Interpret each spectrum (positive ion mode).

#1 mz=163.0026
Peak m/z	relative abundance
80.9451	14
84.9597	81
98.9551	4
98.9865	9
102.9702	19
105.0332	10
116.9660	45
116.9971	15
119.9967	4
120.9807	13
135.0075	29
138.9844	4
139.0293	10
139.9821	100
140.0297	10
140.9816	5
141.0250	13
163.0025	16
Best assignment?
Reads as inorganic or metal-containing ion. Estimated probability 0.80. It comes off at 10 s.

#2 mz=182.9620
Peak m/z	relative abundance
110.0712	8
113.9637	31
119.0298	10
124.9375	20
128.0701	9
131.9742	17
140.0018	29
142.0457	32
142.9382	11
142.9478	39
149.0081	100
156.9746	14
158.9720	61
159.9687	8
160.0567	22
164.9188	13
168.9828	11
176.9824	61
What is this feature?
Not annotated. It comes off at 14 s.

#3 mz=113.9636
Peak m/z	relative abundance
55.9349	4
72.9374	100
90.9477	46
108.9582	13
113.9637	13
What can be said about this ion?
Likely iron adduct ion: FeC2H4NO+. Estimated probability 0.97. It comes off at 3 s.

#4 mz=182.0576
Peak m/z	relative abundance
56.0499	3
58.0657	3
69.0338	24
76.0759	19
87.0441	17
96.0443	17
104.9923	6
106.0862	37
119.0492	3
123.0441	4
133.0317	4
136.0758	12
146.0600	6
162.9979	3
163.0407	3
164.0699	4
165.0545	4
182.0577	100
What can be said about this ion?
Ion formula probably C10H9NNaO+. Another ion of the same compound would help confirm this. It comes off at 18 s.

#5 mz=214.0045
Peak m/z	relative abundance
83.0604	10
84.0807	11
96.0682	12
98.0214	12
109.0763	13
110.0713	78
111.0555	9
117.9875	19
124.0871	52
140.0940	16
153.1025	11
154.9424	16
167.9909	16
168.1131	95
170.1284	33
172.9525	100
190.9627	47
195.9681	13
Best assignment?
Not annotated. It comes off at 14 s.

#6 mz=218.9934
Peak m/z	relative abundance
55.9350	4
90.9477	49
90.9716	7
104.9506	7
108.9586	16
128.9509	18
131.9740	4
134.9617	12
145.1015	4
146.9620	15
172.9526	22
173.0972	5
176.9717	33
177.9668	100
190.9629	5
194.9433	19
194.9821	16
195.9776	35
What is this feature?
Reads as inorganic or metal-containing ion. Estimated probability 0.80. It comes off at 6 s.

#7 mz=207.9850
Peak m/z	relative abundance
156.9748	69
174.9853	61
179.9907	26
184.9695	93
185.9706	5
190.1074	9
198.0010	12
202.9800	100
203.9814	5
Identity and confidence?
Reads as inorganic or metal-containing ion. Estimated probability 0.80. It comes off at 14 s.

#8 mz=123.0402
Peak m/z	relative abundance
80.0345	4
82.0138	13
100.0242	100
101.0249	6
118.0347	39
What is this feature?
Likely magnesium adduct ion: MgC4H7N2O+. Estimated probability 0.89. It comes off at 13 s.

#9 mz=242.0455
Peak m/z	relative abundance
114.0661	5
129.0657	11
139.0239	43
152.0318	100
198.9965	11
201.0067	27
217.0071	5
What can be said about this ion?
Ion C8H13NNaO4S+, likely [M+Na]+ of C8H13NO4S; structure open. Estimated probability 0.72. It comes off at 16 s.
Peaks:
- m/z 152.0318 C5H7NNaO3+ (C3H6OS lost)
Possible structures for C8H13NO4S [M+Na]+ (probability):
- N-acetylalliin, C=CCS(=O)CC(NC(C)=O)C(=O)O: 0.12
- not listed: 0.88

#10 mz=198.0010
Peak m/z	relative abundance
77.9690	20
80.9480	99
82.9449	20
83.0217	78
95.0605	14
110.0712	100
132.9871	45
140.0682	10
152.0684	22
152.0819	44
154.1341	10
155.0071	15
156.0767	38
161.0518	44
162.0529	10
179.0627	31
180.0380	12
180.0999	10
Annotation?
Unknown. It comes off at 15 s.

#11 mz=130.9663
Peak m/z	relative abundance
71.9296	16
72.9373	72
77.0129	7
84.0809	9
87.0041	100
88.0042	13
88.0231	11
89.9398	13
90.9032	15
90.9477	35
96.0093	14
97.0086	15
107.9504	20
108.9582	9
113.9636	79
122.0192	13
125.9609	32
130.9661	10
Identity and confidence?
Likely iron adduct ion: FeC2H5NO2+. Estimated probability 0.97. It comes off at 5 s.

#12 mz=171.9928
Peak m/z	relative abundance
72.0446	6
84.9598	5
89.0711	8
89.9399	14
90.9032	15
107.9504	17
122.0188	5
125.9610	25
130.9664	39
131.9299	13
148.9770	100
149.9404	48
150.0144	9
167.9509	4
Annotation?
Reads as inorganic or metal-containing ion. Estimated probability 0.80. It comes off at 6 s.

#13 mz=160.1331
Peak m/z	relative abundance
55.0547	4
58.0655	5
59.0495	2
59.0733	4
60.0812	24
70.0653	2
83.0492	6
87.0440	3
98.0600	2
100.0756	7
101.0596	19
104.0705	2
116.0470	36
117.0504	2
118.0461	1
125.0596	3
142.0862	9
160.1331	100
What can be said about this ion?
The ion is C8H18NO2+. A better scan would help confirm this. Estimated probability 0.98. It comes off at 16 s.
Peaks:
- m/z 160.1331 precursor
- m/z 104.0705 C4H10NO2+ (C4H8 lost)
- m/z 101.0596 C5H9O2+ (C3H9N lost)
- m/z 100.0756 C5H10NO+ (C3H8O lost)
- m/z 98.0600 C5H8NO+ (C3H10O lost)
- m/z 87.0440 C4H7O2+ (C4H11N lost)
- m/z 83.0492 C5H7O+ (C3H11NO lost)
- m/z 70.0653 C4H8N+ (C4H10O2 lost)
- m/z 60.0812 C3H10N+
- m/z 59.0495 C3H7O+
- m/z 58.0655 C3H8N+
- m/z 55.0547 C4H7+

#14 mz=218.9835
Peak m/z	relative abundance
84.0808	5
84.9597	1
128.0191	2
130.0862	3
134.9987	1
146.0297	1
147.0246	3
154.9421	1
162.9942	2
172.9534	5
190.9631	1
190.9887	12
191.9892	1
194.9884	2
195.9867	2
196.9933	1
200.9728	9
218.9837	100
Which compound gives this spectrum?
Ion formula probably C7H4N2NaO3S+. The call may need more than this one scan. Estimated probability 0.69. It comes off at 13 s.
Peaks:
- m/z 218.9837 precursor
- m/z 190.9887 C6H4N2NaO2S+ (CO lost)
- m/z 162.9942 C5H4N2NaOS+ (C2O2 lost)
- m/z 134.9987 C4H4N2NaS+ (C3O3 lost)

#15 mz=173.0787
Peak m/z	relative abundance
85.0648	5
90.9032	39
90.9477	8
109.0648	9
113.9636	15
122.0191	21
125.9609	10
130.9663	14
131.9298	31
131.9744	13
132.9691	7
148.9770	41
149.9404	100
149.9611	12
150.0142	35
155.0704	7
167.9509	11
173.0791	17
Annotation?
Ion formula probably C6H14NaO4+. The call may need more than this one scan. Some main peaks are unassigned, so the spectrum may be mixed. It comes off at 10 s.

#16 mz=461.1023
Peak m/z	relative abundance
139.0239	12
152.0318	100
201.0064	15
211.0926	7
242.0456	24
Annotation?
Ion formula probably C16H26N2NaO8S2+. Likely class: Carboxylic acids and derivatives. Estimated probability 0.89. It comes off at 23 s.
Peaks:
- m/z 152.0318 C5H7NNaO3+
Possible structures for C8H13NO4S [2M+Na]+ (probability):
- N-acetylalliin, C=CCS(=O)CC(NC(C)=O)C(=O)O: 0.22
- not listed: 0.78

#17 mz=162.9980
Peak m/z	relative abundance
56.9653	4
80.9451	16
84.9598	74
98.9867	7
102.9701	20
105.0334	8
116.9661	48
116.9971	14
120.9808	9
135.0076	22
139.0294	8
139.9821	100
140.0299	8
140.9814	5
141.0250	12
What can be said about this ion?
Reads as inorganic or metal-containing ion. A better scan would help confirm this. Estimated probability 0.78. It comes off at 6 s.

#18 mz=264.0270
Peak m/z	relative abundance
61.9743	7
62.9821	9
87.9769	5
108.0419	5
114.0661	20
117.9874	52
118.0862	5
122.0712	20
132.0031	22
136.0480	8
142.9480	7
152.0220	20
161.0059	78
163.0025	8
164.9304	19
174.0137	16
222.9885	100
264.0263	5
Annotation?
Fragments with one fitting formula: 122.0712 C6H8N3+, 114.0661 C4H8N3O+. It comes off at 18 s.

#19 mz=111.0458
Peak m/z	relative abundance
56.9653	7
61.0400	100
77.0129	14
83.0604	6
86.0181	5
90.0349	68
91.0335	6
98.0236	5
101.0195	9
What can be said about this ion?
Unassigned. It comes off at 18 s.

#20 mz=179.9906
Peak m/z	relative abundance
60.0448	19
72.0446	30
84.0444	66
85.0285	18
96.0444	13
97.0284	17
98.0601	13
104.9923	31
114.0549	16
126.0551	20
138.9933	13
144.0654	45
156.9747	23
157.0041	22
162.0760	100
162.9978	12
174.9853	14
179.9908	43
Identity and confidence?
Unknown. It comes off at 14 s.

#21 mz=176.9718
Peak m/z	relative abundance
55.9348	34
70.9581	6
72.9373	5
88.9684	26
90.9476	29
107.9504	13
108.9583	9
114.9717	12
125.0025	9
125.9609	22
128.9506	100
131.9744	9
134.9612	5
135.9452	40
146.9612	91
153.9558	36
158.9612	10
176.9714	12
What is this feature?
Reads as inorganic or metal-containing ion. Estimated probability 0.80. It comes off at 5 s.

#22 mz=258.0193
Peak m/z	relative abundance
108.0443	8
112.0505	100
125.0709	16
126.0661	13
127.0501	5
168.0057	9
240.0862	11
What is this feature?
The ion is C8H13KNO4S+. Another ion of the same compound would help confirm this. It comes off at 22 s.

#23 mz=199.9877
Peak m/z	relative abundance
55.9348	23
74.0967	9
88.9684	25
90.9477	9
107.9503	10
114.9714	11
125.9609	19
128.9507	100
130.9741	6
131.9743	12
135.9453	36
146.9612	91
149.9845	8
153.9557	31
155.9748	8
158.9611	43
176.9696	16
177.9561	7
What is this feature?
Reads as inorganic or metal-containing ion. Estimated probability 0.80. It comes off at 6 s.

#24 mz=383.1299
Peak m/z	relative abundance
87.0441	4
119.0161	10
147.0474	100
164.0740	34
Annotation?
Ranked ion formulas (unconfirmed): C14H27N2O6S2+ (score 0.26, explains 88%). It comes off at 23 s.

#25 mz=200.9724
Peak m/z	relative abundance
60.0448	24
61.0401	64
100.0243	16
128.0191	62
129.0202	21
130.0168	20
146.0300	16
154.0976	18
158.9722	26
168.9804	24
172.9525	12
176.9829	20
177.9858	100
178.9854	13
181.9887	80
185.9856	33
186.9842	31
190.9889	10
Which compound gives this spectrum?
Not annotated. It comes off at 14 s.

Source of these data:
Sample origin: Homo sapiens
MS platform: Q Exactive
Study design: Urine from children with or without type 1 diabetes and with normal weight or overweight was profiled by untargeted LC-MS/MS. The dataset served as a test set for Ion Identity Molecular Networking. Solvent blanks were included.
Sample: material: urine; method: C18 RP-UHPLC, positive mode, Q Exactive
Data set: IIN - Seed Urine Data
Keywords: Urine, Diabetes, Human
